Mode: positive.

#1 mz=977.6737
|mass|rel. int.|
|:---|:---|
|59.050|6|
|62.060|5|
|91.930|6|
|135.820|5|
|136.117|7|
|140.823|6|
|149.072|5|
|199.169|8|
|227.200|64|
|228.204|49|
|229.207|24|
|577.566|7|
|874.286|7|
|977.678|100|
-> Tentatively CCCCCCCCCCCC(=O)OCCOCCOCCOCCOCCOCCOCCOCCOCCOCCOCCOCCOCCOC(=O)CCCCCCCCCCC or a related isomer (C50H98O16, [M+Na]+). Retention 9.2 min.

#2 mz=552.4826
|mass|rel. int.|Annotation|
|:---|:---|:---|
|57.070|25|C4H9+|
|69.070|4||
|71.086|23|C5H11+|
|73.065|6|C4H9O+|
|83.086|4|C6H11+|
|85.101|15|C6H13+|
|87.044|3||
|89.060|100||
|97.101|5|C7H13+|
|99.117|2||
|111.117|4|C8H15+|
|117.091|4||
|133.086|47||
|177.112|15||
|195.123|3||
|227.200|2||
|283.174|11|C12H27O7+|
|311.293|4||
|312.297|4||
|341.341|3||
|447.346|5||
|535.458|6|C30H63O7+ loss of NH3|
-> Tentatively CCCCCCCCCCCCCCCCCCOCCOCCOCCOCCOCCOCCO or a related isomer (C30H62O7, [M+NH4]+). (p = 0.67). Retention 9.0 min.
Structure candidates for C30H62O7 [M+NH4]+, most likely first: CCCCCCCCCCCCCCCCCCOCCOCCOCCOCCOCCOCCO 0.67; none of these 0.33

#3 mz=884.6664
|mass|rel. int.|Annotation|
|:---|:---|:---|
|57.070|2||
|95.086|2||
|199.169|18|C12H23O2+|
|227.201|100|C14H27O2+|
|228.204|5||
|255.232|17|C16H31O2+|
-> C46H94NO14+; most likely C46H90O14 as [M+NH4]+. No structure assigned. (p = 0.95). Retention 9.2 min.
Structure candidates for C46H90O14 [M+NH4]+, most likely first: CCCCCCCCCCCC(=O)OCCOCCOCCOCCOCCOCCOCCOCCOCCOCCOCCOC(=O)CCCCCCCCCCC 0.30; CCCCCCCCCCCCCC(=O)OCCOCCOCCOCCOCCOCCOCCOCCOCCOCCOCCOC(=O)CCCCCCCCC (in silico) 0.08; none of these 0.62

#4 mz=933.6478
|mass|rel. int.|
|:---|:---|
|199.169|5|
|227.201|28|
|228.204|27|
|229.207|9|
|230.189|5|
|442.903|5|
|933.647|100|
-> Ion formula probably C48H94NaO15+. A better scan would help confirm this. Retention 9.2 min.

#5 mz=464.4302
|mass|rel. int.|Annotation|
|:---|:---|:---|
|57.070|18|C4H9+|
|71.086|21|C5H11+|
|73.065|3||
|83.086|3||
|85.101|16|C6H13+|
|89.060|100||
|97.101|4|C7H13+|
|99.117|2||
|107.070|7|C4H11O3+|
|111.117|2||
|133.086|37||
|151.096|6|C6H15O4+|
|177.112|7||
|195.123|27|C8H19O5+|
|312.297|4||
|447.346|3||
|447.403|17|C26H55O5+ loss of NH3|
|448.408|2||
-> Tentatively 2-[2-[2-(2-octadecoxyethoxy)ethoxy]ethoxy]ethanol, CCCCCCCCCCCCCCCCCCOCCOCCOCCOCCO or a related isomer (C26H54O5, [M+NH4]+). Likely class: Organooxygen compounds. (p = 0.68). Retention 9.0 min.
Structure candidates for C26H54O5 [M+NH4]+, most likely first: 2-[2-[2-(2-octadecoxyethoxy)ethoxy]ethoxy]ethanol, CCCCCCCCCCCCCCCCCCOCCOCCOCCOCCO 0.68; none of these 0.32

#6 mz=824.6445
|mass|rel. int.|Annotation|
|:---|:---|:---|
|57.070|6|C4H9+|
|59.050|37|C3H7O+|
|89.060|7||
|95.086|5|C7H11+|
|101.060|6|C5H9O2+|
|117.090|6|C6H13O2+|
|153.103|6||
|169.963|6||
|171.138|25|C10H19O2+|
|199.169|11|C12H23O2+|
|205.161|5||
|227.200|100|C14H27O2+|
|228.203|10||
|255.232|13|C16H31O2+|
|283.264|12|C18H35O2+|
|325.149|5|C13H25O9+|
|367.754|5||
|374.158|5||
|584.940|6||
|757.540|24||
-> C44H90NO12+; most likely C44H86O12 as [M+NH4]+. No structure assigned. (p = 0.73). Retention 9.3 min.
Structure candidates for C44H86O12 [M+NH4]+, most likely first: CCCCCCCCCCCCCC(=O)OCCOCCOCCOCCOCCOCCOCCOCCOCCOC(=O)CCCCCCCCCCC (in silico) 0.19; none of these 0.81

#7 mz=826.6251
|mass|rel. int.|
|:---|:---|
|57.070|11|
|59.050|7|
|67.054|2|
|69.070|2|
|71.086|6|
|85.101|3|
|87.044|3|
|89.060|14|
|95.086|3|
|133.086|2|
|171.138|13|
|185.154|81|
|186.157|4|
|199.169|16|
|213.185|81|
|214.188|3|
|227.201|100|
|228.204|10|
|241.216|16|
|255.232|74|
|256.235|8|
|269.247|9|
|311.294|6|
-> Fragments with one fitting formula: 89.060 C4H9O2+, 71.086 C5H11+, 59.050 C3H7O+, 57.070 C4H9+. No formula scored well. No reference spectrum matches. Retention 9.1 min.

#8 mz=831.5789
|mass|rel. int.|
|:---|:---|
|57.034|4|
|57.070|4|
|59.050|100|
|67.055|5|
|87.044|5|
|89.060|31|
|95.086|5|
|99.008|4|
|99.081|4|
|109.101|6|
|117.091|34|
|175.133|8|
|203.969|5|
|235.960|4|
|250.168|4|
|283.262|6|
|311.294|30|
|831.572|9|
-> Fragments with one fitting formula: 109.101 C8H13+, 89.060 C4H9O2+, 87.044 C4H7O2+, 67.055 C5H7+, 59.050 C3H7O+. Commonly read as 89.060 (polyethylene glycol unit), though other structures fit. No formula scored well. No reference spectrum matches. Retention 9.1 min.

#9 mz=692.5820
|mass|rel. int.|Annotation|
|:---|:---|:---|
|59.050|4||
|71.086|3||
|81.070|8|C6H9+|
|95.086|10|C7H11+|
|107.086|3||
|109.101|8|C8H13+|
|121.101|8|C9H13+|
|135.117|10|C10H15+|
|147.116|7|C11H15+|
|149.132|8|C11H17+|
|161.132|3||
|163.148|4||
|175.148|8|C13H19+|
|189.163|7|C14H21+|
|201.163|7|C15H21+|
|215.180|11|C16H23+|
|227.201|17|C14H27O2+|
|229.194|4||
|247.168|3||
|247.241|4||
|261.185|7|C17H25O2+|
|265.252|11|C18H33O+|
|283.262|19|C18H35O2+|
|299.257|6|C18H35O3+|
|321.257|4||
|339.269|15|C24H35O+|
|357.279|100|C24H37O2+|
|358.283|12||
-> C42H78NO6+; most likely C42H74O6 as [M+NH4]+. No structure assigned. (p = 0.76). Retention 9.3 min.
Structure candidates for C42H74O6 [M+NH4]+, most likely first: CCCCCCCCCCCCCCCCCC(=O)OC1CCC2(C)C(C1)CC(O)C1C2CC(O)C2(C)C(C(C)CCC(=O)O)CCC12 0.07; CCCCCCC(O)CCCCCCCCCCC(=O)OC1CCC2(C)C(CCC3C2CC(O)C2(C)C(C(C)CCC(=O)O)CCC32)C1 (in silico) 0.04; CCCCCCC(O)CCCCCCCCCCC(=O)OC1CCC2(C)C(C1)CC(O)C1C2CCC2(C)C(C(C)CCC(=O)O)CCC12 (in silico) 0.04; none of these 0.85

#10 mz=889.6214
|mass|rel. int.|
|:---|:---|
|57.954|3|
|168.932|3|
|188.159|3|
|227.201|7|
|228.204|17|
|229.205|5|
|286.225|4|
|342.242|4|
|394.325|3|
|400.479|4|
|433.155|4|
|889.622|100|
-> Ion formula probably C46H90NaO14+. A better scan would help confirm this. Retention 9.2 min.

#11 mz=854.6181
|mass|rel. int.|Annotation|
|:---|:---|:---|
|57.070|3||
|59.050|3||
|71.086|2||
|89.060|6|C4H9O2+|
|95.085|5|C7H11+|
|109.101|3||
|171.138|29|C10H19O2+|
|199.169|14|C12H23O2+|
|227.201|100|C14H27O2+|
|228.204|7||
|255.231|9|C16H31O2+|
|283.263|20|C18H35O2+|
|285.206|32|C16H29O4+|
-> Ion formula probably C44H88NO14+. (p = 0.68). Retention 9.2 min.

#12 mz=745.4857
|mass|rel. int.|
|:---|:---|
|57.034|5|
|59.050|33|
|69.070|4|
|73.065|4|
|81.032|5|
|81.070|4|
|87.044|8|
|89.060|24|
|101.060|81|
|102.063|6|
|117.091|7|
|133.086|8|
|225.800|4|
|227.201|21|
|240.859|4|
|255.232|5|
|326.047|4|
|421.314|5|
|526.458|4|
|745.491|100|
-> Fragments with one fitting formula: 101.060 C5H9O2+, 89.060 C4H9O2+, 87.044 C4H7O2+, 81.070 C6H9+, 59.050 C3H7O+, 57.034 C3H5O+. Commonly read as 89.060 (polyethylene glycol unit), though other structures fit. Formula candidates: C43H69O10+ 0.26; C41H70NaO10+ 0.18. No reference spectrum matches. Retention 9.0 min.

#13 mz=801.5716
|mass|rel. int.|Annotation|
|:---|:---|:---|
|59.050|14|C3H7O+|
|101.060|14|C5H9O2+|
|117.091|4|C6H13O2+|
|227.201|4|C14H27O2+|
|229.205|3||
|338.215|2||
|359.103|2||
|601.392|3|C30H58NaO10+|
|801.570|100|C42H82NaO12+ (precursor)|
-> Ion formula probably C42H82NaO12+. This ion alone may not settle the call. (p = 0.61). Retention 9.3 min.

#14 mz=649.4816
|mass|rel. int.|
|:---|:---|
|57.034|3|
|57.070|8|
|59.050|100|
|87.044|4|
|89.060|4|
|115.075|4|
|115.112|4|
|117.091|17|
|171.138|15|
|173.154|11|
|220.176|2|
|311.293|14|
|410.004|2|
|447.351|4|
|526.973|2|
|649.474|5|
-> Formula candidates: C42H65O5+ 0.70. If C42H65O5+: fragments: 311.293 C20H39O2+, 173.154 C10H21O2+, 171.138 C10H19O2+, 117.091 C6H13O2+, 115.112 C7H15O+, 59.050 C3H7O+, 57.070 C4H9+. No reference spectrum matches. Retention 9.3 min.

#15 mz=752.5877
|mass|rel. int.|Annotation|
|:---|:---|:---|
|57.070|3||
|171.138|16|C10H19O2+|
|199.169|19|C12H23O2+|
|227.201|100|C14H27O2+|
|228.204|6||
|255.232|17|C16H31O2+|
|283.262|13|C18H35O2+|
-> Tentatively CCCCCCCCCCCC(=O)OCCOCCOCCOCCOCCOCCOCCOCCOC(=O)CCCCCCCCCCC or a related isomer (C40H78O11, [M+NH4]+). Likely class: Glycerolipids. (p = 0.52). Retention 9.4 min.
Structure candidates for C40H78O11 [M+NH4]+, most likely first: CCCCCCCCCCCC(=O)OCCOCCOCCOCCOCCOCCOCCOCCOC(=O)CCCCCCCCCCC 0.52; CCCCCCCCCCCCCC(=O)OCCOCCOCCOCCOCCOCCOCCOCCOC(=O)CCCCCCCCC (in silico) 0.06; none of these 0.42

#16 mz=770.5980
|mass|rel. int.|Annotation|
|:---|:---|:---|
|89.060|19|C4H9O2+|
|133.086|11||
|177.112|3||
|339.326|100|C22H43O2+|
|340.329|9||
-> C40H84NO12+; most likely C40H80O12 as [M+NH4]+. No structure assigned. (p = 0.85). Retention 9.0 min.
Structure candidates for C40H80O12 [M+NH4]+, most likely first: CCCCCCCCCCCCCCCCCCCC(=O)OCCOCCOCCOCCOCCOCCOCCOCCOCCOCCO (in silico) 0.14; CCCCCCCCC=CCCCCCCCCOCCOCCOCCOCCOCCOCCOCCOCCOCCOCCOCCO (in silico) 0.03; none of these 0.83

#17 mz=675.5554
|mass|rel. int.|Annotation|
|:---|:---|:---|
|53.046|4||
|55.055|4|C4H7+|
|59.050|20|C3H7O+|
|71.086|5|C5H11+|
|72.098|3||
|81.070|6|C6H9+|
|83.085|4||
|95.085|6|C7H11+|
|107.085|7|C8H11+|
|135.117|7|C10H15+|
|147.117|4|C11H15+|
|149.133|7|C11H17+|
|161.132|14|C12H17+|
|177.114|4||
|215.180|9|C16H23+|
|221.155|5||
|247.168|6|C16H23O2+|
|247.901|4||
|261.183|6||
|265.253|5|C18H33O+|
|283.261|4||
|313.965|4||
|339.268|7|C24H35O+|
|357.279|100|C24H37O2+|
|358.283|10||
|492.961|4||
-> C42H75O6+; most likely C42H74O6 as [M+H]+. No structure assigned. Likely class: Steroids and steroid derivatives. A better scan would help confirm this. (p = 0.83). Retention 9.2 min.
Structure candidates for C42H74O6 [M+H]+, most likely first: CCCCCCC(O)CCCCCCCCCCC(=O)OC1CCC2(C)C(CCC3C2CC(O)C2(C)C(C(C)CCC(=O)O)CCC32)C1 (in silico) 0.07; CCCCCCC(O)CCCCCCCCCCC(=O)OC1CCC2(C)C(C1)CC(O)C1C2CCC2(C)C(C(C)CCC(=O)O)CCC12 (in silico) 0.05; none of these 0.88

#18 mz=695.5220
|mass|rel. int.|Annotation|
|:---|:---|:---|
|57.034|7|C3H5O+|
|59.050|22|C3H7O+|
|69.070|7|C5H9+|
|81.070|6|C6H9+|
|87.044|6|C4H7O2+|
|89.060|10||
|111.977|5||
|227.200|21|C14H27O2+|
|337.235|100|C18H34NaO4+|
|420.723|7||
|583.687|8||
|695.525|93|C42H72NaO6+ (precursor)|
-> C42H72NaO6+; most likely C42H72O6 as [M+Na]+. No structure assigned. Likely class: Steroids and steroid derivatives. (p = 0.80). Retention 9.2 min.
Structure candidates for C42H72O6 [M+Na]+, most likely first: CC(CCC(=O)O)C1CCC2C3CCC4CC(OC(=O)CCCCCCCCCCCCCCCCC(=O)O)CCC4(C)C3CCC12C (in silico) 0.12; none of these 0.88

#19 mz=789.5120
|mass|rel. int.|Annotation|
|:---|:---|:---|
|57.070|6|C4H9+|
|59.049|18|C3H7O+|
|65.945|3||
|71.086|7|C5H11+|
|81.070|7|C6H9+|
|87.044|7|C4H7O2+|
|89.060|32|C4H9O2+|
|95.085|4|C7H11+|
|107.085|4|C8H11+|
|115.075|4|C6H11O2+|
|133.086|9||
|167.862|4||
|184.073|9|C9H12O4+•|
|227.201|16|C14H27O2+|
|311.293|4|C20H39O2+|
|312.295|6||
|333.193|4||
|451.215|8|C20H35O11+|
|485.301|6||
|538.233|5||
|595.150|4||
|789.513|100|C40H78KO12+ (precursor)|
-> Tentatively CCCCCCCCCCCC(=O)OCCOCCOCCOCCOCCOCCOCCOCCOCCOC(=O)CCCCCCCCC or a related isomer (C40H78O12, [M+K]+). This ion alone may not settle the call. (p = 0.50). Retention 9.0 min.

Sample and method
Sample origin: Homo sapiens
Acquired on: Q Exactive
Study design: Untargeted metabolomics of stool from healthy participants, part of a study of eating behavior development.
Material: stool
Method: C18 RP-UHPLC, Q Exactive, positive mode
Clinical group: healthy
Extract: ethanol-water (9:1)
Title: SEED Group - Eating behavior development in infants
Tags: Metabolomics
